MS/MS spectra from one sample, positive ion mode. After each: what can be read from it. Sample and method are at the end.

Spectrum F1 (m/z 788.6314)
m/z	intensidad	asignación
120.0783	5
134.0443	4	C4H8NO4+
159.0936	5
184.0733	100	C5H15NO4P+
185.0809	8	C9H13O4+
189.0828	6
190.9978	5
196.9321	5
250.2560	3
253.7849	4
274.1231	4
284.1416	4
342.9402	4
379.1293	4
396.7500	4
428.8850	5
472.8391	3
479.1353	2
497.1664	5
514.3110	5
515.9758	4
521.6124	4
524.8436	3
563.5612	4	C41H71+
589.2407	3
593.9603	3
705.3249	5
761.3203	12
769.8792	3
786.6177	4
Interpretation: A weak lead: PC 36:1, C44H86NO8P, [M+H]+. A better scan would help confirm this. RT = 5.7 min

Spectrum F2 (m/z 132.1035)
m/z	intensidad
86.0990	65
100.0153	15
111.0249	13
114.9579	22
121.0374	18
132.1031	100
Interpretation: Composition C6H14NO2+; not identified further. RT = 6.1 min

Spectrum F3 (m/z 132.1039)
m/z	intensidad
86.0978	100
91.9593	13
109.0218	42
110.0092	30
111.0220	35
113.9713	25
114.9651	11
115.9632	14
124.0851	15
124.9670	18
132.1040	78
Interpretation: Ion C6H14NO2+, likely [M+H]+ of C6H13NO2; structure open. Some main peaks are unassigned, so the spectrum may be mixed. RT = 5.6 min

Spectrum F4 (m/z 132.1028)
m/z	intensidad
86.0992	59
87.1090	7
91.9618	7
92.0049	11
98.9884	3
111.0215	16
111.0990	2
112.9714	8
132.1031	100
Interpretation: Composition C6H14NO2+; not identified further. RT = 5.8 min

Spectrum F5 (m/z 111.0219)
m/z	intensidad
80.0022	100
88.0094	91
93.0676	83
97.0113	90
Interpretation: Best ion formula, uncertain: C2H8O3P+. Some main peaks are unassigned, so the spectrum may be mixed. RT = 6.1 min

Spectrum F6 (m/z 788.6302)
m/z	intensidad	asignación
91.0541	5	C7H7+
159.0835	7
172.0871	7
178.0366	8
184.0405	16	C11H6NO2+
184.0724	100	C5H15NO4P+
187.0867	10
209.0898	8
235.1154	6	C17H15O+
256.0762	5
258.9417	9
287.1423	6
309.9034	6
340.2037	5
351.1992	7
355.8412	7
367.2303	6
465.6980	7
503.7169	6
519.6616	6
526.9760	6
579.2943	5
590.1461	7
601.3348	7
608.8237	7
610.1817	6
629.7136	7
641.5519	4
666.6994	8
691.6132	7
745.0652	4
745.4677	5
774.1152	13
785.6146	12
785.6783	8
786.3058	15
Interpretation: A weak lead: PC 36:1, C44H86NO8P, [M+H]+. A better scan would help confirm this. RT = 5.6 min

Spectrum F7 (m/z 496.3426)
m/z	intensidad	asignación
115.9703	3
124.9971	5
184.0732	100	C5H15NO4P+
185.0700	5
212.8501	2
237.8480	2
287.8118	2
294.8670	2
372.7971	3
416.7143	2
436.4695	3
469.8210	2
478.3398	4
480.8381	2
Interpretation: Composition C24H51NO7P+; not identified further. Class: Glycerophospholipids. A better scan would help confirm this. RT = 5.9 min

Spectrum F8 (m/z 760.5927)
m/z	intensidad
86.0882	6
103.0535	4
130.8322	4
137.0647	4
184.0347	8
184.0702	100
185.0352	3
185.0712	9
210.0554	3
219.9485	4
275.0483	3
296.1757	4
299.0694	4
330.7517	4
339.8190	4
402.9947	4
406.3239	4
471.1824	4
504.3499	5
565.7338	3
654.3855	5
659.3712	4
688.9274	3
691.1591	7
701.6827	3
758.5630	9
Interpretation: Best ion formula, uncertain: C42H83NO8P+. RT = 6.5 min

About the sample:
Organism: Homo sapiens
Acquired on: maXis
Preparation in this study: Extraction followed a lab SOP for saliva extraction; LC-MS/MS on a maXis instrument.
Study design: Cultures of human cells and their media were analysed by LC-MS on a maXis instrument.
Method: maXis
Material: cell culture
Study: Human cell cultures
Tags: cell cultures, media
